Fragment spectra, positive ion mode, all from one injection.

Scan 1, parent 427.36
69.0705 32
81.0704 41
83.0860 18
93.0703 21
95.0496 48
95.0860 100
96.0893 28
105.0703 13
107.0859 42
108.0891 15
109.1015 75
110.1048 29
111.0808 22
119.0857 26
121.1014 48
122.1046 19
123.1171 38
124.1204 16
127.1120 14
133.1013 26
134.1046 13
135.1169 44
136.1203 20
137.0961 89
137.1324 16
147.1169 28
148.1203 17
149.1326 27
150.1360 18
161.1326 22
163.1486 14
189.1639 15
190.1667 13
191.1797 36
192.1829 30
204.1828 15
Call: Composition C25H48NO4+; not identified further. The selected precursor is its M+1 isotope peak. Estimated probability 0.97. It comes off at 7.4 min.

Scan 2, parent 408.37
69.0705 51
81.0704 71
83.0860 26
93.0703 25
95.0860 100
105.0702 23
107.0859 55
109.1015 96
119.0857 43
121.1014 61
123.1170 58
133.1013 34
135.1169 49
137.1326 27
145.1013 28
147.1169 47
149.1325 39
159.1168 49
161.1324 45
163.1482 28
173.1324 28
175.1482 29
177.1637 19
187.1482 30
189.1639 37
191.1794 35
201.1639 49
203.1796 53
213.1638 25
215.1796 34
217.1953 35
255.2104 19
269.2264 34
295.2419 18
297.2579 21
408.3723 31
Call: Tentative composition C30H47+. The selected precursor is its M+1 isotope peak. Estimated probability 0.70. It comes off at 7.4 min.

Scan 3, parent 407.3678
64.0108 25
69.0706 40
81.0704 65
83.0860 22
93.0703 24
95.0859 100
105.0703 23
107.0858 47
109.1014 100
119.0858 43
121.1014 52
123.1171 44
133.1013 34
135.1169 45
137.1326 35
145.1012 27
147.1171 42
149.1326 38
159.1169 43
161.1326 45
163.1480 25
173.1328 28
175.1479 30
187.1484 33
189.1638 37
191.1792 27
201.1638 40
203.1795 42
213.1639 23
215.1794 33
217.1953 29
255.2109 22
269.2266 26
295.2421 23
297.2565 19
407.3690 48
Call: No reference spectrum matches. No confident formula. Small ions: 163.1480 C12H19+, 137.1326 C10H17+, 119.0858 C9H11+, 109.1014 C8H13+, 107.0858 C8H11+, 105.0703 C8H9+, 95.0859 C7H11+, 93.0703 C7H9+, 83.0860 C6H11+, 81.0704 C6H9+, 69.0706 C5H9+. It comes off at 7.4 min.

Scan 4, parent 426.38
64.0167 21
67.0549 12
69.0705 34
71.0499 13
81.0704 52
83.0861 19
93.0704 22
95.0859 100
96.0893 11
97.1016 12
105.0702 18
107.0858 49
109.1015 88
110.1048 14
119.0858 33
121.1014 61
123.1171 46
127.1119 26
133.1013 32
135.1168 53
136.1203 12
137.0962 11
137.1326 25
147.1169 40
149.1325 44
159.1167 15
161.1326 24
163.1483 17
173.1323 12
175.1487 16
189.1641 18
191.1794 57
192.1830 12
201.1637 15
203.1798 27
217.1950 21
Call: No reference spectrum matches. No confident formula. Small ions: 163.1483 C12H19+, 137.1326 C10H17+, 127.1119 C8H15O+, 119.0858 C9H11+, 109.1015 C8H13+, 107.0858 C8H11+, 105.0702 C8H9+, 97.1016 C7H13+, 95.0859 C7H11+, 93.0704 C7H9+, 83.0861 C6H11+, 81.0704 C6H9+, 71.0499 C4H7O+, 69.0705 C5H9+, 67.0549 C5H7+. It comes off at 7.4 min.

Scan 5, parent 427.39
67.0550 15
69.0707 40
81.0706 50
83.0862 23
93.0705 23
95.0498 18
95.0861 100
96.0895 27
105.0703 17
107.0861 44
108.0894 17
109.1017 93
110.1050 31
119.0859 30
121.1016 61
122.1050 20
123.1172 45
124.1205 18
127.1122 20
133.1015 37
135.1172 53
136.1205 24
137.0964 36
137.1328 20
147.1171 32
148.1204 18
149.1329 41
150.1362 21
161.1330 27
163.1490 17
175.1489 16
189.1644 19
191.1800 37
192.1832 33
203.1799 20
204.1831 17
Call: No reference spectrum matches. No confident formula. Small ions: 163.1490 C12H19+, 137.1328 C10H17+, 137.0964 C9H13O+, 127.1122 C8H15O+, 119.0859 C9H11+, 109.1017 C8H13+, 107.0861 C8H11+, 105.0703 C8H9+, 95.0861 C7H11+, 95.0498 C6H7O+, 93.0705 C7H9+, 83.0862 C6H11+, 81.0706 C6H9+, 69.0707 C5H9+, 67.0550 C5H7+. It comes off at 7.4 min.

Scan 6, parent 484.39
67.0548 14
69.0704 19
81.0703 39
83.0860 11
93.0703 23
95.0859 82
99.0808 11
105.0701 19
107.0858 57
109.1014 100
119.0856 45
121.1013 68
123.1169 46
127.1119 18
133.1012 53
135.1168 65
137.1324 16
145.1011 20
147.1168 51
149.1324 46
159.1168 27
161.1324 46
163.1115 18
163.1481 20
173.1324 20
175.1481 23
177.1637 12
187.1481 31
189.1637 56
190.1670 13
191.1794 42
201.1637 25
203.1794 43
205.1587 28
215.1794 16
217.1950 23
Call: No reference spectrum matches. No confident formula. Small ions: 163.1481 C12H19+, 137.1324 C10H17+, 127.1119 C8H15O+, 119.0856 C9H11+, 109.1014 C8H13+, 107.0858 C8H11+, 105.0701 C8H9+, 99.0808 C6H11O+, 95.0859 C7H11+, 93.0703 C7H9+, 83.0860 C6H11+, 81.0703 C6H9+, 69.0704 C5H9+, 67.0548 C5H7+. It comes off at 7.4 min.

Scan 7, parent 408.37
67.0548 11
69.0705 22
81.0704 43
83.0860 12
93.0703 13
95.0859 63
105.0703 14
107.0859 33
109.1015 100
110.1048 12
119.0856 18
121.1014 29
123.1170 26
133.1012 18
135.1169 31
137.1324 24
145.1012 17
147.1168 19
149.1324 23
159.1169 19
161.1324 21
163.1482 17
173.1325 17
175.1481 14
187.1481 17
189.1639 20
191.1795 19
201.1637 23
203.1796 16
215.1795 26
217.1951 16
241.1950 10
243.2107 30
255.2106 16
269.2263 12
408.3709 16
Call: Tentative composition C30H47+. The selected precursor is its M+1 isotope peak. Estimated probability 0.82. It comes off at 7.4 min.

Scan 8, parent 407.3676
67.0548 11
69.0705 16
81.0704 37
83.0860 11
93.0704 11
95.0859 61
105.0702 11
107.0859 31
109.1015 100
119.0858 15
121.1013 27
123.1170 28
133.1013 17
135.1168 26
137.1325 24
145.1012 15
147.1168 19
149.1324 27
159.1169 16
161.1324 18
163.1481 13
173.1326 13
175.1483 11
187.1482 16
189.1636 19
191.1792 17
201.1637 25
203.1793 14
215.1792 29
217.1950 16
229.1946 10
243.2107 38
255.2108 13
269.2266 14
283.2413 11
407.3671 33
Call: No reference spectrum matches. No confident formula. Small ions: 163.1481 C12H19+, 137.1325 C10H17+, 119.0858 C9H11+, 109.1015 C8H13+, 107.0859 C8H11+, 105.0702 C8H9+, 95.0859 C7H11+, 93.0704 C7H9+, 83.0860 C6H11+, 81.0704 C6H9+, 69.0705 C5H9+, 67.0548 C5H7+. It comes off at 7.5 min.

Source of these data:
Organism: Euphorbiaceae
Acquired on: Q-Exactive Plus
Preparation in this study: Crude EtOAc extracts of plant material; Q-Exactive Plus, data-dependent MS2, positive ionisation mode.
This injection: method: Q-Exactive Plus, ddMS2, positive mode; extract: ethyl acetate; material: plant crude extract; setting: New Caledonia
Project: New Caledonian Euphorbiaceae part1
